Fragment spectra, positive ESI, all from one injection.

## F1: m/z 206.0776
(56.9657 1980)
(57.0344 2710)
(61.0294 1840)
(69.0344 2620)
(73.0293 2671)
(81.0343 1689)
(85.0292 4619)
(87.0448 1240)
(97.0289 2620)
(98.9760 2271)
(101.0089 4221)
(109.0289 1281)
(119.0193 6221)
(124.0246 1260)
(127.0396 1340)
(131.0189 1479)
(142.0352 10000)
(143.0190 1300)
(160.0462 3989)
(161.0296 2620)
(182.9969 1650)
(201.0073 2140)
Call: Low-mass fragments fit 127.0396 C6H7O3+, 109.0289 C6H5O2+, 97.0289 C5H5O2+, 87.0448 C4H7O2+, 85.0292 C4H5O2+, 81.0343 C5H5O+. Energy setting: 27.5.

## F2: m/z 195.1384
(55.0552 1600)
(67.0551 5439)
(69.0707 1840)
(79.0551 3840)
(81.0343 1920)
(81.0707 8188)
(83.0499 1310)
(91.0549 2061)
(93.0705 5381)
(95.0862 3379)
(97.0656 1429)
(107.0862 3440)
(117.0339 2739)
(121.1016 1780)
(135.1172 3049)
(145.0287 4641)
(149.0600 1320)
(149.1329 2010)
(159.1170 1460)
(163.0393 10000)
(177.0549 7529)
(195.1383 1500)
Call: The ion is C12H19O2+. Estimated probability 1.00. Energy setting: 27.5.
Annotated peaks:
55.0552 C4H7+
67.0551 C5H7+
69.0707 C5H9+
79.0551 C6H7+
81.0343 C5H5O+
81.0707 C6H9+
83.0499 C5H7O+
91.0549 C7H7+
93.0705 C7H9+
95.0862 C7H11+
97.0656 C6H9O+ loss of C6H10O
107.0862 C8H11+ loss of C4H8O2
121.1016 C9H13+ loss of C3H6O2
135.1172 C10H15+ loss of C2H4O2
149.1329 C11H17+ loss of CH2O2
159.1170 C12H15+ loss of 2 H2O
195.1383 C12H19O2+ (precursor)

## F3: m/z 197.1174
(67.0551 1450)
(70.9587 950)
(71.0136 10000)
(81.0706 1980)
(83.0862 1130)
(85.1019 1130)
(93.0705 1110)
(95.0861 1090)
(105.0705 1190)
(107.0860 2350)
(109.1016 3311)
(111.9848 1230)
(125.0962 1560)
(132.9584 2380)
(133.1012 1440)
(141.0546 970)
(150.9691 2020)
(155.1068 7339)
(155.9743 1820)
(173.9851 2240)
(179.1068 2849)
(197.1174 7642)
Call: Ion C11H17O3+, likely [M+H]+ of C11H16O3; structure open. Estimated probability 0.78. Energy setting: 27.5.
Annotated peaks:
67.0551 C5H7+
71.0136 C3H3O2+
81.0706 C6H9+
83.0862 C6H11+
85.1019 C6H13+
93.0705 C7H9+
95.0861 C7H11+
105.0705 C8H9+ loss of C3H8O3
107.0860 C8H11+ loss of C3H6O3
109.1016 C8H13+ loss of C3H4O3
125.0962 C8H13O+ loss of C3H4O2
133.1012 C10H13+ loss of CH2O2 + H2O
141.0546 C7H9O3+ loss of C4H8
155.1068 C9H15O2+ loss of C2H2O
179.1068 C11H15O2+ loss of H2O
197.1174 C11H17O3+ (precursor)

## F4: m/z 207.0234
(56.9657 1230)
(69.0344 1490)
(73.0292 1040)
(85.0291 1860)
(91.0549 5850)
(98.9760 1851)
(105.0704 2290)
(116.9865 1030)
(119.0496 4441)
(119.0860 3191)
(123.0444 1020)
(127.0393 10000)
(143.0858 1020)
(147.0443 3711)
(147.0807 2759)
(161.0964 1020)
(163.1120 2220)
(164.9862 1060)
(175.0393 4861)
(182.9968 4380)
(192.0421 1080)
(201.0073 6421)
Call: Low-mass fragments fit 91.0549 C7H7+. Energy setting: 27.5.

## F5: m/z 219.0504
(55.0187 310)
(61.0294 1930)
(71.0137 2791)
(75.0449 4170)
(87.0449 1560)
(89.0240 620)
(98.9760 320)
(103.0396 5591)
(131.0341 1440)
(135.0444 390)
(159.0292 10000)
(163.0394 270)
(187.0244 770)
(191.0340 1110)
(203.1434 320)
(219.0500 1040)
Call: Ion C8H11O7+, likely [M+H]+ of C8H10O7; structure open. Estimated probability 0.75. Energy setting: 27.5.
Annotated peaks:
61.0294 C2H5O2+
71.0137 C3H3O2+
75.0449 C3H7O2+
87.0449 C4H7O2+
89.0240 C3H5O3+
103.0396 C4H7O3+
131.0341 C5H7O4+ loss of C3H4O3
159.0292 C6H7O5+ loss of C2H4O2
187.0244 C7H7O6+ loss of CH4O
219.0500 C8H11O7+ (precursor)

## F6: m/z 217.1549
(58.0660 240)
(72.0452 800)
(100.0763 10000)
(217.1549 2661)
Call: Ion C10H21N2O3+, likely [M+H]+ of C10H20N2O3; structure open. Estimated probability 0.81. Energy setting: 27.5.
Annotated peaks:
72.0452 C3H6NO+
100.0763 C5H10NO+
217.1549 C10H21N2O3+ (precursor)

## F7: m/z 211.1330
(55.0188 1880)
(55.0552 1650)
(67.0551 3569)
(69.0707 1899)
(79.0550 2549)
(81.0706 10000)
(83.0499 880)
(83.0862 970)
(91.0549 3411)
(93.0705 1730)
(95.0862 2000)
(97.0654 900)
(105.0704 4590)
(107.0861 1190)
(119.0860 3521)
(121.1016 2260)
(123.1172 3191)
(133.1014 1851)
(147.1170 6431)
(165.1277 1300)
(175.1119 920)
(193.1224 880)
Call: Tentatively the lipid FA 12:2;O2 (C12H20O4, [M+H-H2O]+). Estimated probability 0.58. Energy setting: 27.5.
Annotated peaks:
55.0188 C3H3O+
55.0552 C4H7+
67.0551 C5H7+
69.0707 C5H9+
79.0550 C6H7+
81.0706 C6H9+
83.0499 C5H7O+
83.0862 C6H11+
91.0549 C7H7+
93.0705 C7H9+
95.0862 C7H11+
97.0654 C6H9O+
105.0704 C8H9+
107.0861 C8H11+
119.0860 C9H11+ loss of C3H8O3
121.1016 C9H13+ loss of C3H6O3
123.1172 C9H15+ loss of C3H4O3
133.1014 C10H13+ loss of C2H6O3
147.1170 C11H15+ loss of CH2O2 + H2O
165.1277 C11H17O+ loss of CH2O2
175.1119 C12H15O+ loss of 2 H2O
193.1224 C12H17O2+ loss of H2O

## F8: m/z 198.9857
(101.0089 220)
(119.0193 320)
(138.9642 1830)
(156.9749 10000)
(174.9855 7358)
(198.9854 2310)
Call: Likely inorganic or metal-containing ion. Estimated probability 0.80. Energy setting: 27.5.

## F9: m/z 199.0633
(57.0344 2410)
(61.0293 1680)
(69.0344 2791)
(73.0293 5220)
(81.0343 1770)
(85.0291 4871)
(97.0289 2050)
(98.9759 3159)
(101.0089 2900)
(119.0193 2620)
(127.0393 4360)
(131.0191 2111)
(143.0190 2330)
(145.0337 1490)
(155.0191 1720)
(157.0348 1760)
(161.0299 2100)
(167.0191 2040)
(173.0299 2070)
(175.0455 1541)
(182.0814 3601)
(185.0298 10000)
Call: Low-mass fragments fit 81.0343 C5H5O+. Energy setting: 27.5.

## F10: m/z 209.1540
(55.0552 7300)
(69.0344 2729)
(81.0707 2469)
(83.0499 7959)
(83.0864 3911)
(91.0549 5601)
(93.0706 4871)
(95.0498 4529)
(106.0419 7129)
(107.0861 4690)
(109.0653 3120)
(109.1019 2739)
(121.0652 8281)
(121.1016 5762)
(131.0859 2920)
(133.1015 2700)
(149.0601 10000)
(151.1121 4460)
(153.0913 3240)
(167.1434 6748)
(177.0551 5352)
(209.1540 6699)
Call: Ion C13H21O2+, likely [M+H]+ of C13H20O2; structure open. Estimated probability 0.79. Energy setting: 27.5.
Annotated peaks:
55.0552 C4H7+
69.0344 C4H5O+
81.0707 C6H9+
83.0499 C5H7O+
83.0864 C6H11+
91.0549 C7H7+
93.0706 C7H9+
95.0498 C6H7O+
106.0419 C7H6O+•
107.0861 C8H11+
109.0653 C7H9O+
109.1019 C8H13+
121.0652 C8H9O+ loss of C5H12O
121.1016 C9H13+ loss of C4H8O2
131.0859 C10H11+ loss of C3H10O2
133.1015 C10H13+ loss of C3H8O2
151.1121 C10H15O+ loss of C3H6O
153.0913 C9H13O2+ loss of C4H8
167.1434 C11H19O+ loss of C2H2O
209.1540 C13H21O2+ (precursor)
Structure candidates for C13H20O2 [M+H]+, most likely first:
CC(=O)C=CC12OC1(C)CCCC2(C)C: 0.10
hydroxy-beta-ionone, CC(=O)C=CC1=C(C)CC(O)CC1(C)C: 0.06
none of these: 0.84

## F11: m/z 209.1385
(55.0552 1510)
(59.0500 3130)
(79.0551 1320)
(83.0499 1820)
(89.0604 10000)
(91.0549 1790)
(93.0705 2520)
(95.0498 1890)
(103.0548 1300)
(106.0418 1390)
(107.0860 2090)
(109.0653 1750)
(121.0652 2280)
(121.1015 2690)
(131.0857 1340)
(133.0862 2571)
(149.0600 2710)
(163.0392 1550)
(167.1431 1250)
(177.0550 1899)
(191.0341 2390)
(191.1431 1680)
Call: Ion formula probably C9H21O5+. Estimated probability 0.88. Energy setting: 27.5.
Annotated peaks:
55.0552 C4H7+
59.0500 C3H7O+
79.0551 C6H7+
83.0499 C5H7O+
89.0604 C4H9O2+
91.0549 C7H7+
93.0705 C7H9+
95.0498 C6H7O+
103.0548 C8H7+
107.0860 C8H11+
109.0653 C7H9O+
121.0652 C8H9O+ loss of CH12O4
133.0862 C6H13O3+ loss of C3H8O2
Structure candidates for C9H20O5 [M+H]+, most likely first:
COCCOCCOCCOCCO: 0.47
none of these: 0.53

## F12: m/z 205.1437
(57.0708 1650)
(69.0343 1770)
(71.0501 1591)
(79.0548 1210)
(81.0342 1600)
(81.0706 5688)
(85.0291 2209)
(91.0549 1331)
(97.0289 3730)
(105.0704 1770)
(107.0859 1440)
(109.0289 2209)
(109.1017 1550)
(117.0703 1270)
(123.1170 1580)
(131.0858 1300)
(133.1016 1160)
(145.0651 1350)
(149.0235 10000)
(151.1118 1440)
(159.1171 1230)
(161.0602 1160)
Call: Ion C10H21O4+, likely [M+H]+ of C10H20O4; structure open. Estimated probability 0.90. Energy setting: 27.5.
Annotated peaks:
57.0708 C4H9+
69.0343 C4H5O+
71.0501 C4H7O+
79.0548 C6H7+
81.0342 C5H5O+
81.0706 C6H9+
85.0291 C4H5O2+
91.0549 C7H7+
97.0289 C5H5O2+
105.0704 C8H9+
107.0859 C8H11+ loss of C2H10O4
109.1017 C8H13+ loss of C2H8O4
117.0703 C9H9+ loss of CH12O4
123.1170 C9H15+ loss of CH6O4
133.1016 C10H13+ loss of H8O4
151.1118 C10H15O+ loss of 3 H2O

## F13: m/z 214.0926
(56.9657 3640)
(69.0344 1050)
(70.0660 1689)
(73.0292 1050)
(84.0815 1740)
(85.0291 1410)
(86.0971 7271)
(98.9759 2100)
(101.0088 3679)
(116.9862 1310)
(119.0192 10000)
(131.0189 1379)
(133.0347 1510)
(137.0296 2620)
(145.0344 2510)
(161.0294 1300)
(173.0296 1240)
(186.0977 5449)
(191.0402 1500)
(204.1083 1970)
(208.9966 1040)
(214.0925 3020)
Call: Losses from the precursor: CO to 186.0977. Energy setting: 27.5.

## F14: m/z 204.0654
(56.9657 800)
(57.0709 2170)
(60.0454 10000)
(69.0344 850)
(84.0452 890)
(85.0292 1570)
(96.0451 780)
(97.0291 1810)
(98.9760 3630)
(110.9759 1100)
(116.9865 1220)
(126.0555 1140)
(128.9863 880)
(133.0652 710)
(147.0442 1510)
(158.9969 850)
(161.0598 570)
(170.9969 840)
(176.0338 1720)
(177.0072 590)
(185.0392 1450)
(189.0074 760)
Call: Ion formula probably C11H10NO3+. Energy setting: 27.5.

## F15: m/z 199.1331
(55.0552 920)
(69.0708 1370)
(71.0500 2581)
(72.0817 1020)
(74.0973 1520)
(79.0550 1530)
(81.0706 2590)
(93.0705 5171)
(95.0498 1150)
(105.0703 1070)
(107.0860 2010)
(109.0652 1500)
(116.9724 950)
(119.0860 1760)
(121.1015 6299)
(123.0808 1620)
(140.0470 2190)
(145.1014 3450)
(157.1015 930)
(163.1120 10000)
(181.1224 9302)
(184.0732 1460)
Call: Ion C11H19O3+, likely [M+H]+ of C11H18O3; structure open. Estimated probability 0.84. Energy setting: 27.5.
Annotated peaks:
55.0552 C4H7+
69.0708 C5H9+
71.0500 C4H7O+
79.0550 C6H7+
81.0706 C6H9+
93.0705 C7H9+
95.0498 C6H7O+
105.0703 C8H9+ loss of C3H10O3
107.0860 C8H11+ loss of C3H8O3
109.0652 C7H9O+ loss of C4H10O2
119.0860 C9H11+ loss of C2H8O3
121.1015 C9H13+ loss of C2H6O3
123.0808 C8H11O+ loss of C3H8O2
145.1014 C11H13+ loss of 3 H2O
163.1120 C11H15O+ loss of 2 H2O
181.1224 C11H17O2+ loss of H2O
